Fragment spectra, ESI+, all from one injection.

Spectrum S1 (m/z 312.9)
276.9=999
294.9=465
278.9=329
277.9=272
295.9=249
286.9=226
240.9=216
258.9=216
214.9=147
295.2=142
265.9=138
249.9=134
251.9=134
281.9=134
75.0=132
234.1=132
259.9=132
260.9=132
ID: Likely inorganic or metal-containing ion. Estimated probability 0.65. Retention time: 69 s.

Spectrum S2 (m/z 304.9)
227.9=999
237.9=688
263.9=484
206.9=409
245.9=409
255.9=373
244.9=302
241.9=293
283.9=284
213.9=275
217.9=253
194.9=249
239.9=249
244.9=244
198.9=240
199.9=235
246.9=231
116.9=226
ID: Likely inorganic or metal-containing ion. Estimated probability 0.65. Retention time: 72 s.

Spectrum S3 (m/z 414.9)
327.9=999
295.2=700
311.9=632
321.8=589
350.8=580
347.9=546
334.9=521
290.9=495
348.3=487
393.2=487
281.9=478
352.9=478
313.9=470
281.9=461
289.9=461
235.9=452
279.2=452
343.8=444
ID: Likely inorganic or metal-containing ion. Estimated probability 0.65. Retention time: 76 s.

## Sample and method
The study covers: Acropora yongei, Pocillopora damicornis, Bryopsis, Halimeda
MS platform: maXis
Study design: Laboratory experiment in which the coral Acropora yongei was placed in direct and indirect interaction with two algae species, another coral species, and cold temperature. The design tests how these interactions alter coral and algal metabolite profiles.
Method: maXis instrument
Data set: coral-algae laboratory interaction experiments
Keywords: coral, algae
